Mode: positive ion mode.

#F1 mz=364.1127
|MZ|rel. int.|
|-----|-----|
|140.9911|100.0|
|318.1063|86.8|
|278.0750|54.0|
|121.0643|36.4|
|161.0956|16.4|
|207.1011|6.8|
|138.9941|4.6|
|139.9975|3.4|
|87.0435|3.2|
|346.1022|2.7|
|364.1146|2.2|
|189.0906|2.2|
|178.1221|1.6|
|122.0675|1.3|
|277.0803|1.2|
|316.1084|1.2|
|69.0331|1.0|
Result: Ion formula probably C19H21ClNO4+. The selected precursor is its M+2 isotope peak. Eluted at 7.6 min.

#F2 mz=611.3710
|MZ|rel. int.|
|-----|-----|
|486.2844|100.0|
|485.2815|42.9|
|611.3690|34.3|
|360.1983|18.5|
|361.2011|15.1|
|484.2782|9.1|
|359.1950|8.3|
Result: Ion formula probably C35H56KO6+. This ion alone may not settle the call. Much of the strong signal is not assigned to this ion. Eluted at 7.2 min.

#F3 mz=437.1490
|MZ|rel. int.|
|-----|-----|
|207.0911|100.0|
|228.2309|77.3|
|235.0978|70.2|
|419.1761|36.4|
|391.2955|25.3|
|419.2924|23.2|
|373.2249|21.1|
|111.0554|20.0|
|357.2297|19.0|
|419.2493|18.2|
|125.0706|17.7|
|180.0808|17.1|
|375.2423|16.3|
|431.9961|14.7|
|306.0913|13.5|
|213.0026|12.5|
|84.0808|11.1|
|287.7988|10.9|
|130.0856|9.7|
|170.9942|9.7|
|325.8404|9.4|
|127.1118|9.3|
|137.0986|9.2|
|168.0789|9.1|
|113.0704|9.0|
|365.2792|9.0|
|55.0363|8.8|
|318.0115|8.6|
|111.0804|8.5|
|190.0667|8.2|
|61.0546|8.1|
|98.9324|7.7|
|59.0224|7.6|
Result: [M+H]+ of C22H21ClN6O2; best candidate, uncertain: Losartan carboxylic acid, CCCCc1nc(Cl)c(C(=O)O)n1Cc1ccc(-c2ccccc2-c2nn[nH]n2)cc1. Eluted at 7.5 min.

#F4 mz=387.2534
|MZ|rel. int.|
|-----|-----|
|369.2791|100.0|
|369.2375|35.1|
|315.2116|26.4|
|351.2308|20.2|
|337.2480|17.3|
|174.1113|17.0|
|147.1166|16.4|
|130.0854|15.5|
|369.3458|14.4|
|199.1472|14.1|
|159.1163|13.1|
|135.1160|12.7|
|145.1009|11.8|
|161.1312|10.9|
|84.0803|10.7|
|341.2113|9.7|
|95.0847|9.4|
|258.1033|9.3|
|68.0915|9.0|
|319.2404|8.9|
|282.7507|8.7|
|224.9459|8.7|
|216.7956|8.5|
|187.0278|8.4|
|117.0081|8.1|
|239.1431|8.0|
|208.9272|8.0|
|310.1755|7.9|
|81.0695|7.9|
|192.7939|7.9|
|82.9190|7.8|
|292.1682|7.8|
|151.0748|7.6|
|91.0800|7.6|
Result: Losses from the precursor: 2 H2O to 351.2308. By mass alone: 174.1113 C8H16NO3+, 161.1312 C12H17+, 159.1163 C12H15+, 151.0748 C9H11O2+, 147.1166 C11H15+, 145.1009 C11H13+, 135.1160 C10H15+, 130.0854 C6H12NO2+, 95.0847 C7H11+, 84.0803 C5H10N+, 81.0695 C6H9+. Formula: undetermined. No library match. Eluted at 7.9 min.

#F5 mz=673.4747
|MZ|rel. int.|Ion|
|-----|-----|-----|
|393.1578|100.0|C13H29O13+|
|115.0748|87.4|C6H11O2+|
|133.0854|84.7|C6H13O3+|
|375.1462|69.9||
|75.0436|65.4|C3H7O2+|
|59.0487|60.0|C3H7O+|
|117.0905|53.2|C6H13O2+|
|173.1165|44.3|C9H17O3+|
|57.0331|31.3|C3H5O+|
|73.0279|23.7|C3H5O2+|
|99.0800|23.2|C6H11O+|
|113.0588|23.0|C6H9O2+|
|97.0646|15.6|C6H9O+|
|191.1277|14.4|C9H19O4+|
|175.1327|12.7|C9H19O3+|
|375.1850|8.1|C14H31O11+|
|381.1579|7.3||
|357.1347|7.1||
|369.1546|6.2||
|91.0387|5.1|C3H7O3+|
|131.0701|4.7|C6H11O3+|
|416.1737|4.6||
|523.3463|4.4||
|343.8472|4.4||
|113.9328|4.4||
|69.0697|4.2|C5H9+|
|127.1212|4.2||
|667.5547|4.2||
|61.0052|4.2||
|57.9544|3.9||
|53.9964|3.8||
|51.9158|3.7||
Result: Ion formula probably C33H69O13+. Eluted at 7.6 min.
Chance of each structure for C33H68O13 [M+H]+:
- CC(COCC(C)OC(C)COCC(C)OC(C)CO)OCC(O)COCC(C)OCC(C)OC(C)COCC(C)OC(C)CO: 18%
- CC(O)COC(C)COC(C)COC(C)COC(C)COC(C)COC(C)COC(C)COC(C)COC(C)COCC(O)CO (in silico): 4%
- CC(CO)OCC(C)OCC(C)OCC(C)OCC(C)OCC(C)OCC(C)OCC(C)OCC(C)OCC(C)OCC(O)CO (in silico): 4%
- other: 74%

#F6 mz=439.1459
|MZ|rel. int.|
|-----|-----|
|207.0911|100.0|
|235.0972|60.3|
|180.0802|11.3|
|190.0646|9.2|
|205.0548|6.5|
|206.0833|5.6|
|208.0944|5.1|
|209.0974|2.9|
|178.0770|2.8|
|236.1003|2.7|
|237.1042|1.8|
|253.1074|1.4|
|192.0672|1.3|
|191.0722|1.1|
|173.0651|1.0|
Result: [M+H]+ of C22H21ClN6O2; a weak lead is Losartan carboxylic acid, CCCCc1nc(Cl)c(C(=O)O)n1Cc1ccc(-c2ccccc2-c2nn[nH]n2)cc1 or something close to it. The selected precursor is its M+2 isotope peak. Eluted at 7.5 min.

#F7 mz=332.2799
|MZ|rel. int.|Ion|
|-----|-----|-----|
|314.2684|100.0|C18H36NO3+ loss of H2O|
|201.0540|99.7||
|106.0856|98.4|C4H12NO2+|
|88.0750|66.2|C4H10NO+|
|314.2108|23.9||
|215.9598|22.3||
|197.1524|22.0||
|240.1949|21.5||
|216.9625|21.1||
|286.1784|20.3||
|314.1757|16.9||
|296.2572|9.7|C18H34NO2+ loss of 2 H2O|
|91.0534|9.1|C7H7+|
|254.2468|8.5|C16H32NO+ loss of C2H6O3|
|253.2137|8.5||
|299.9121|8.3||
|97.8729|8.3||
|256.1817|8.2||
|157.8241|8.0||
|197.9953|8.0||
|199.1483|7.8||
|130.8835|7.7||
|323.1801|7.7||
Result: Likely formula C18H37NO4 ([M+H]+, ion C18H38NO4+). Eluted at 7.4 min.

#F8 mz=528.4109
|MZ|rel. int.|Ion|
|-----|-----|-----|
|117.0904|100.0|C6H13O2+|
|59.0493|57.7|C3H7O+|
|175.1327|37.6|C9H19O3+|
|403.2321|29.3||
|343.2220|26.5||
|442.3070|13.5||
|426.6850|12.5||
|115.0746|12.3|C6H11O2+|
|303.1053|12.0||
|358.7561|11.9||
|114.0212|11.7||
|101.0964|11.5|C6H13O+|
|171.9477|11.3||
|481.3267|11.2||
|152.8445|10.6||
|59.0519|10.2||
|58.0044|9.4||
Result: Likely formula C26H54O9 ([M+NH4]+, ion C26H58NO9+). Likely class: Organooxygen compounds. This scan alone may not settle the call. Eluted at 7.2 min.
Chance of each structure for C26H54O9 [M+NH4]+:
- CCOC(C)COC(C)COC(C)COC(C)COC(C)COC(C)COC(C)COC(C)CO: 29%
- CCOCC(C)OCC(C)OCC(C)OCC(C)OCC(C)OCC(C)OCC(C)OCC(C)O: 15%
- other: 56%

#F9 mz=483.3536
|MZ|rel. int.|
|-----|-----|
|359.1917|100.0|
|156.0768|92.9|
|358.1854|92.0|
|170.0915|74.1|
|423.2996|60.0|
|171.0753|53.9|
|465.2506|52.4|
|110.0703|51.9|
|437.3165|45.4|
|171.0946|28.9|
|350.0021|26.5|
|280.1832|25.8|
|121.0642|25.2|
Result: Ion formula probably C24H51O9+. This scan alone may not settle the call. Eluted at 7.1 min.

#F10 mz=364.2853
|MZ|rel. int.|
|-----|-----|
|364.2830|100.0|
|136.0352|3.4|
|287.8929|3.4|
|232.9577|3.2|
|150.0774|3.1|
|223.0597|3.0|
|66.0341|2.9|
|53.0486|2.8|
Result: Ion formula probably C22H38NO3+. This scan alone may not settle the call. Eluted at 7.1 min.

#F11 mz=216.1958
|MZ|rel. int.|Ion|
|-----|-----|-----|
|62.0596|100.0|C2H8NO+|
|199.1687|69.0|C12H23O2+ loss of NH3|
|216.1954|65.2|C12H26NO2+ (precursor)|
|156.1741|63.2|C10H22N+ loss of C2H4O2|
|155.1426|26.0|C10H19O+ loss of C2H7NO|
|198.1847|17.8|C12H24NO+ loss of H2O|
|95.0850|12.7|C7H11+|
|71.0851|11.0|C5H11+|
|85.1007|10.2|C6H13+|
|81.0693|8.5|C6H9+|
|137.1319|5.6|C10H17+ loss of C2H9NO2|
|170.1898|4.6|C11H24N+ loss of CH2O2|
|198.2202|3.5||
|57.0695|3.1||
|199.1118|2.4||
|188.1063|2.2||
|163.1467|2.0||
|157.0997|1.5||
|67.0537|1.3||
|175.1103|1.3||
|93.8676|1.3||
|127.1227|1.2||
Result: [M+H]+ of C12H25NO2; best candidate, uncertain: NAE 10:0, CCCCCCCCCC(=O)NCCO. Likely class: Organonitrogen compounds. Eluted at 7.5 min.
Chance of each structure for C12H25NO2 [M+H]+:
- NAE 10:0, CCCCCCCCCC(=O)NCCO: 64%
- 1-(2-hydroxyethylamino)dec-1-en-2-ol, CCCCCCCCC(O)=CNCCO: 3%
- other: 33%

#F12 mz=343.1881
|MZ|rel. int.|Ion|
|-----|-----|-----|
|325.2112|100.0||
|143.0098|70.0|C2H8O5P+|
|243.0984|38.4|C8H20O6P+|
|98.9836|30.2|H4O4P+|
|101.0955|26.3|C6H13O+|
|199.0724|23.0|C6H16O5P+|
|83.0850|20.0|C6H11+|
|57.0695|19.9|C4H9+|
|255.1693|15.2||
|124.9991|13.6|C2H6O4P+|
|187.0357|10.6|C4H12O6P+|
|55.0538|6.2|C4H7+|
|89.0591|5.7|C4H9O2+|
|325.1822|5.7||
|169.0253|4.5|C4H10O5P+|
|257.1495|3.2||
|95.0847|2.9||
|282.2413|2.8||
|59.0492|2.8||
|297.1110|2.8||
|116.9939|2.7||
|164.0707|2.3||
|277.0754|2.2||
|109.1000|2.2||
|297.2167|2.1||
|283.1715|1.8||
|283.2031|1.8||
|99.0797|1.8||
|159.1155|1.7||
|299.1611|1.7||
|195.1366|1.7||
|231.2919|1.7||
|209.0982|1.6||
|295.2543|1.6||
|141.0853|1.6||
|135.0794|1.6||
Result: Composition C14H32O7P+; not identified further. Likely class: Organic phosphoric acids and derivatives. Eluted at 7.3 min.

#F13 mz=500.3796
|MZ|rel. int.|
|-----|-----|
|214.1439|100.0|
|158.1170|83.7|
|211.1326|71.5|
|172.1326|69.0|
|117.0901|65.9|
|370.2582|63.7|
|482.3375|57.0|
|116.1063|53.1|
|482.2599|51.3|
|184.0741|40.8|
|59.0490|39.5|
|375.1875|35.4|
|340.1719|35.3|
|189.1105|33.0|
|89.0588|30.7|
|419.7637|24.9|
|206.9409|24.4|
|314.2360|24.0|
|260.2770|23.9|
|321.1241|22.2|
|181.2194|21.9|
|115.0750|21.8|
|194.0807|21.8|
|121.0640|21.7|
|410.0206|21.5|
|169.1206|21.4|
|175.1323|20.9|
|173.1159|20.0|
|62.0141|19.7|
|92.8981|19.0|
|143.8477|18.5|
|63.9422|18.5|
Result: By mass alone: 172.1326 C9H18NO2+, 158.1170 C8H16NO2+, 121.0640 C8H9O+, 117.0901 C6H13O2+, 116.1063 C6H14NO+, 115.0750 C6H11O2+, 89.0588 C4H9O2+, 59.0490 C3H7O+. Formula: undetermined. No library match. Eluted at 7.3 min.

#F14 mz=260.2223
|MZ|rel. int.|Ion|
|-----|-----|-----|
|106.0858|100.0|C4H12NO2+ (piece *N(CCO)CCO)|
|88.0752|70.2|C4H10NO+|
|199.1688|58.2|C12H23O2+ loss of C2H7NO|
|260.2216|33.1|C14H30NO3+ (precursor)|
|242.2111|5.8|C14H28NO2+ loss of H2O|
|200.1725|3.7||
|70.0648|3.1||
|107.0891|2.2||
|155.1425|2.2||
|200.2001|2.0||
|89.0784|1.5||
|81.0696|1.1||
|95.0850|1.1||
Result: [M+H]+ of C14H29NO3, probably N,N-bis(2-hydroxyethyl)decanamide, CCCCCCCCCC(=O)N(CCO)CCO. Likely class: Fatty Acyls. Eluted at 7.3 min.
Chance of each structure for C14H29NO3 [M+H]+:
- N,N-bis(2-hydroxyethyl)decanamide, CCCCCCCCCC(=O)N(CCO)CCO: 77%
- other: 23%

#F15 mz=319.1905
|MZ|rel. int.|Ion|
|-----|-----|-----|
|165.0905|100.0|C10H13O2+|
|301.1802|57.2||
|283.1699|37.5||
|319.1934|23.1||
|203.1062|17.2|C13H15O2+|
|291.1583|12.2|C17H23O4+ loss of C2H4|
|149.0955|11.4|C10H13O+|
|273.1841|11.3|C18H25O2+ loss of CH2O2|
|177.0906|9.4|C11H13O2+|
|273.1479|9.2|C17H21O3+ loss of C2H6O|
|189.0903|7.8|C12H13O2+|
|191.1063|7.7|C12H15O2+|
|255.1744|7.1||
|223.1512|6.6||
|205.1213|5.9|C13H17O2+|
|245.1520|4.2|C16H21O2+ loss of C3H6O2|
|237.1660|3.6||
|125.0953|3.6||
|95.0846|3.5||
|220.0789|3.4||
|97.1004|3.4||
|209.1327|3.3||
|301.2154|3.1||
|151.0747|3.0||
|217.1218|2.9||
|189.1272|2.9||
|109.1004|2.9||
|145.1006|2.8||
|93.0687|2.7||
|197.1348|2.5||
|121.1002|2.5||
|127.0202|2.3||
|163.1113|2.3||
|161.0954|2.2||
|229.1234|2.2||
|199.1115|2.1||
Result: Likely formula C19H26O4 ([M+H]+, ion C19H27O4+). Eluted at 7.6 min.
Chance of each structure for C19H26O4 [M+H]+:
- Cc1c(C)c2c(c(C)c1O)C=CC(C)(CCCC(C)C(=O)O)O2 (in silico): 12%
- other: 88%

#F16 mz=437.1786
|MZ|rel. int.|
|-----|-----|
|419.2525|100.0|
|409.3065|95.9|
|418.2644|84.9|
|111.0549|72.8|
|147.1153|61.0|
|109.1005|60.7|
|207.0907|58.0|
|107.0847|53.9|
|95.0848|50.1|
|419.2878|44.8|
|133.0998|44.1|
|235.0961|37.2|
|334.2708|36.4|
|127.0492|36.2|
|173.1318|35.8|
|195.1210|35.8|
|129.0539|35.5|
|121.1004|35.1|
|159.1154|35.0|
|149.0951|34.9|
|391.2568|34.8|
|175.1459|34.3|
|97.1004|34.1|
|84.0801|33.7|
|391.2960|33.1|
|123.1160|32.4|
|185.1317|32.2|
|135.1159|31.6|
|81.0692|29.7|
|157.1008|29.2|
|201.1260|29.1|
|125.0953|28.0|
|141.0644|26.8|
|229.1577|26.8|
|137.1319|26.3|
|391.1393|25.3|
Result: By mass alone: 173.1318 C13H17+, 157.1008 C12H13+, 149.0951 C10H13O+, 137.1319 C10H17+, 135.1159 C10H15+, 129.0539 C6H9O3+, 127.0492 C5H7N2O2+, 125.0953 C8H13O+, 123.1160 C9H15+, 121.1004 C9H13+, 111.0549 C5H7N2O+, 109.1005 C8H13+, 107.0847 C8H11+, 97.1004 C7H13+, 95.0848 C7H11+, 84.0801 C5H10N+, 81.0692 C6H9+. Formula: undetermined. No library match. Eluted at 7.8 min.

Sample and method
Source given for the study: environmental samples
MS platform: LTQ Orbitrap Elite
Run details: setting: river water (Tijuana River); latitude and longitude as deposited: 32.55 N, 117.08 W; site: Tijuana River; method: LC-MS/MS positive mode, LTQ Orbitrap Elite; extract: PPL solid-phase extraction; material: seawater or river water
Dataset: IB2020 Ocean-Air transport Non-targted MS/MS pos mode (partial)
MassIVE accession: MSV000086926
